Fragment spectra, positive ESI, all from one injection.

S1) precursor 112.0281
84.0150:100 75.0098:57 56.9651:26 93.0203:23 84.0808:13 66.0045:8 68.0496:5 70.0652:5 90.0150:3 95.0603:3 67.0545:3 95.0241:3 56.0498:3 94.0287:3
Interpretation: Unknown. Elutes at 128 s.

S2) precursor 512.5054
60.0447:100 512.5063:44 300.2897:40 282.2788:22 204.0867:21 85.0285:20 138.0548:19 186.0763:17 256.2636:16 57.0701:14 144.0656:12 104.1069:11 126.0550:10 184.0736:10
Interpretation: Ion formula probably C32H66NO3+. Elutes at 208 s.
Peaks:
- 512.5063 C32H66NO3+ precursor
- 300.2897 C18H38NO2+
- 282.2788 C18H36NO+
- 256.2636 C16H34NO+
- 104.1069 C5H14NO+
- 85.0285 C4H5O2+
- 60.0447 C2H6NO+
- 57.0701 C4H9+

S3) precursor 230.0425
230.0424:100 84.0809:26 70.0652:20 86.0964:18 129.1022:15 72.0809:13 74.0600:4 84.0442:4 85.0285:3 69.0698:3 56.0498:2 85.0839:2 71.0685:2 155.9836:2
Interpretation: Ion formula probably C10H9NNaO4+. Another ion of the same compound would help confirm this. Elutes at 135 s.

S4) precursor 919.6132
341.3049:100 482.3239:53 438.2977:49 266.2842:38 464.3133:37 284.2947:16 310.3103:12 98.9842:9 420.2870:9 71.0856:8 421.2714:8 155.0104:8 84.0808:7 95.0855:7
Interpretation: By mass alone: 95.0855 C7H11+, 84.0808 C5H10N+, 71.0856 C5H11+. Elutes at 184 s.

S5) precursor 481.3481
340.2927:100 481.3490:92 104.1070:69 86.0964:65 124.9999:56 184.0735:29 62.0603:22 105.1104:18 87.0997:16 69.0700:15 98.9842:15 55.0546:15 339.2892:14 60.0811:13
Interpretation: Ion formula C24H51NO6P+; adduct and structure open. The selected precursor is its M+1 isotope peak. Elutes at 182 s.

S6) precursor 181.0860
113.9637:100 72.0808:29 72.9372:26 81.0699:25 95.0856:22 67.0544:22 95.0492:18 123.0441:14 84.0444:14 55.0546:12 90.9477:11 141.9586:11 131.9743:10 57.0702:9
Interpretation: Ion formula C10H13O3+; adduct and structure open. Some main peaks are unassigned, so the spectrum may be mixed. Elutes at 10 s.

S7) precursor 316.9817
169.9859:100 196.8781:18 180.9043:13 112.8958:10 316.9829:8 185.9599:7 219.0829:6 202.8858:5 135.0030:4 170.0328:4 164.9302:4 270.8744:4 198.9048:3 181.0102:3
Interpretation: Likely inorganic or metal-containing ion. Elutes at 19 s.

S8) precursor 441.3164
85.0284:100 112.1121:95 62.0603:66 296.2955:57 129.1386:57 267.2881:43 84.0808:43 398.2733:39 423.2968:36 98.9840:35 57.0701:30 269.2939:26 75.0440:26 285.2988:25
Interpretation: By mass alone: 129.1386 C7H17N2+, 112.1121 C7H14N+, 85.0284 C4H5O2+, 84.0808 C5H10N+, 75.0440 C3H7O2+, 62.0603 C2H8NO+, 57.0701 C4H9+. Elutes at 184 s.

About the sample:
Species: Mus musculus
Mass spectrometer: Q Exactive
Study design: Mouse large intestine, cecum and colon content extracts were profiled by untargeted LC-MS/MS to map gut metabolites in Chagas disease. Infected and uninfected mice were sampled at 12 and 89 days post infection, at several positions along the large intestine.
Health: Chagas disease
Time: 89 days post infection
Method: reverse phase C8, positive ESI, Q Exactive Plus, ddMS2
Treatment: Trypanosoma cruzi infection
Setting: 5 cm from anus
Material: large intestine tissue
Study: Mice GIMap Large-Intestine Positive
